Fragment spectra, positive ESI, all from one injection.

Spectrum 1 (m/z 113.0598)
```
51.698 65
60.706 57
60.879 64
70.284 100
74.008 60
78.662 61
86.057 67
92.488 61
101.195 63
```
Tentative composition C6H9O2+. This ion alone may not settle the call. Some main peaks are unassigned, so the spectrum may be mixed. The spectrum may be mixed. Observed at 3.4 min. CE 30.

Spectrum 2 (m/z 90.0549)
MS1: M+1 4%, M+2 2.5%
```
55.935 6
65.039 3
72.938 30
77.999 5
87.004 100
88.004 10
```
Ion formula C3H8NO2+; adduct and structure open. Some main peaks are unassigned, so the spectrum may be mixed. Observed at 3.4 min. CE 30.

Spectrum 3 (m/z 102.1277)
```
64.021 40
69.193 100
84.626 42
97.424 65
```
Tentative composition C6H16N+. A better scan would help confirm this. Some main peaks are unassigned, so the spectrum may be mixed. The spectrum may be mixed. Observed at 3.4 min. CE 30.

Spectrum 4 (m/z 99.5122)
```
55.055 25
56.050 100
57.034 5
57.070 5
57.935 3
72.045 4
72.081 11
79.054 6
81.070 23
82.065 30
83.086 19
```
No confident match or formula. The spectrum may be mixed. Observed at 3.4 min. CE 30.

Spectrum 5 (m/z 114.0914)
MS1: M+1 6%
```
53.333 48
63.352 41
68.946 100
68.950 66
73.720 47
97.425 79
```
Tentative composition C6H12NO+. A better scan would help confirm this. Some main peaks are unassigned, so the spectrum may be mixed. Observed at 3.4 min. CE 30.

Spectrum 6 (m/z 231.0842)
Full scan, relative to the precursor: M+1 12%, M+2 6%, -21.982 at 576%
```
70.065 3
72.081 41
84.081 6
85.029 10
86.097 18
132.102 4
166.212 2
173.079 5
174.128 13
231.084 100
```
Low-mass fragments fit 84.081 C5H10N+, 72.081 C4H10N+, 70.065 C4H8N+. Observed at 3.4 min. CE 30.

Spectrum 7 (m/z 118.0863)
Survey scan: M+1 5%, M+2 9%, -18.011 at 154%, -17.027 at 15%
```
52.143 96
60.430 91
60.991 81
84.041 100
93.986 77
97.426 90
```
Ion formula C5H12NO2+; adduct and structure open. Some main peaks are unassigned, so the spectrum may be mixed. Observed at 3.4 min. CE 30.

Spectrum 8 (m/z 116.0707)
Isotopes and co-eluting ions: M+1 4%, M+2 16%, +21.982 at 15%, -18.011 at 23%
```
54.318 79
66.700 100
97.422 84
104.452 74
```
Tentative composition C5H10NO2+. A better scan would help confirm this. Some main peaks are unassigned, so the spectrum may be mixed. Observed at 3.4 min. CE 30.

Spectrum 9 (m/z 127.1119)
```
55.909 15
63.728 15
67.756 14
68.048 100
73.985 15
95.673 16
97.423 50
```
Tentative composition C8H15O+. Some main peaks are unassigned, so the spectrum may be mixed. The spectrum may be mixed. Observed at 3.4 min. CE 30.

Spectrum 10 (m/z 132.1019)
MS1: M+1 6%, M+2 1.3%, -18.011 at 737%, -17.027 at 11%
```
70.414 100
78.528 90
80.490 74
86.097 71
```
Ion formula C6H14NO2+; adduct and structure open. A better scan would help confirm this. Some main peaks are unassigned, so the spectrum may be mixed. Observed at 3.5 min. CE 30.

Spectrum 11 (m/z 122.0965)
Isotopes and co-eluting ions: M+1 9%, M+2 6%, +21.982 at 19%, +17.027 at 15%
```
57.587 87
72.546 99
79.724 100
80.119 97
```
Ion formula C8H12N+; adduct and structure open. May be an in-source fragment. Some main peaks are unassigned, so the spectrum may be mixed. Observed at 3.5 min. CE 30.

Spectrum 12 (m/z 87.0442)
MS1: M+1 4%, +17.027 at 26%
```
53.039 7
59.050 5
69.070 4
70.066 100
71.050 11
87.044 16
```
Low-mass fragments fit 71.050 C4H7O+, 53.039 C4H5+. Observed at 3.5 min. CE 30.

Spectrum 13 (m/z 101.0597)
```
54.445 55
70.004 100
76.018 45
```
Tentative composition C5H9O2+. A better scan would help confirm this. Some main peaks are unassigned, so the spectrum may be mixed. The spectrum may be mixed. Observed at 3.5 min. CE 30.

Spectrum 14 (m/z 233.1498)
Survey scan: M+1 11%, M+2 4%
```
56.050 6 C3H6N+
58.066 4
74.060 100 C3H8NO+
85.029 4
86.096 15 C5H12N+
132.102 21 C6H14NO2+
175.131 6
187.144 15 C9H19N2O2+
215.138 4 C10H19N2O3+
233.151 11 C10H21N2O4+ (precursor)
```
Likely formula C10H20N2O4 ([M+H]+, ion C10H21N2O4+). Class: Carboxylic acids and derivatives. Observed at 3.5 min. CE 30.
Structure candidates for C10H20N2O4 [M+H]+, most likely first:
  Threonylleucine, CC(C)CC(NC(=O)C(N)C(C)O)C(=O)O (30%)
  Thr-Ile, CCC(C)C(NC(=O)C(N)C(C)O)C(=O)O (10%)
  none of these (60%)

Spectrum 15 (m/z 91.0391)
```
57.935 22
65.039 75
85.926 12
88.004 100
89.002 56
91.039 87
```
Tentative composition C3H7O3+. The spectrum may be mixed. Observed at 3.5 min. CE 30.

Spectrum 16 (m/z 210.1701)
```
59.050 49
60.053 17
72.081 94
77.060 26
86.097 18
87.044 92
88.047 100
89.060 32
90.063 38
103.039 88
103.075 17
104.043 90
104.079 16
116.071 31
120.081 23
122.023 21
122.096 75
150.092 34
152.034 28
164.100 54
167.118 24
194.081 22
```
Tentative composition C9H24NO4+. The call may need more than this one scan. The spectrum may be mixed. Observed at 3.5 min. CE 30.

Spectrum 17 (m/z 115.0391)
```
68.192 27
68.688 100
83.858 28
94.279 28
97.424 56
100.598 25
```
Tentative composition C5H7O3+. May be an in-source fragment. Some main peaks are unassigned, so the spectrum may be mixed. The spectrum may be mixed. Observed at 3.5 min. CE 30.

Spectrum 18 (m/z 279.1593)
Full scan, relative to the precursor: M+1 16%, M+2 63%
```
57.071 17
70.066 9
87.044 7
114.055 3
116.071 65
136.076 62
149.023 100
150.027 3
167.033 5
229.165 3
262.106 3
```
Likely Dibutyl phthalate, CCCCOC(=O)c1ccccc1C(=O)OCCCC or a close isomer (C16H22O4, [M+H]+). Observed at 3.5 min. CE 30.

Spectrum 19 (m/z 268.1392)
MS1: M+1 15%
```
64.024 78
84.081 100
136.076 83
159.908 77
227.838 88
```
Tentative composition C10H22NO7+. Some main peaks are unassigned, so the spectrum may be mixed. Observed at 3.6 min. CE 30.

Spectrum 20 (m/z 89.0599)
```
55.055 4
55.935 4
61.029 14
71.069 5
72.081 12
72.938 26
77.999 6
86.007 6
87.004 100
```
Ion formula C4H9O2+; adduct and structure open. A better scan would help confirm this. Some main peaks are unassigned, so the spectrum may be mixed. The spectrum may be mixed. Observed at 3.6 min. CE 30.

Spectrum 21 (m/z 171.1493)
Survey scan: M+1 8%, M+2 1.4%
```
55.055 8 C4H7+
57.071 3
69.070 18 C5H9+
72.045 68 C3H6NO+
83.086 21 C6H11+
86.097 7 C5H12N+
89.071 94 C3H9N2O+
125.133 4
125.961 4
148.977 9
171.149 100 C9H19N2O+ (precursor)
```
Likely formula C9H18N2O ([M+H]+, ion C9H19N2O+). Observed at 3.6 min. CE 30.
Structure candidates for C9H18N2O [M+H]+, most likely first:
  3-Cyclohexyl-1,1-dimethylurea, CN(C)C(=O)NC1CCCCC1 (27%)
  none of these (73%)

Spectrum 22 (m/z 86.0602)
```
57.058 2
58.066 3 C3H8N+
68.050 2 C4H6N+
69.034 9 C4H5O+
69.070 10
86.060 100 C4H8NO+ (precursor)
```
Likely formula C4H7NO ([M+H]+, ion C4H8NO+). The spectrum may be mixed. Observed at 3.6 min. CE 30.
Structure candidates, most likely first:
  2-Pyrrolidinone, OC1=NCCC1 as [M+H]+ (12%)
  gamma-Aminobutyric acid, NCCCC(=O)O as [M+H-H2O]+ (4%)
  none of these (84%)

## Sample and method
Instrument: Thermo Scientific Q Exactive Plus
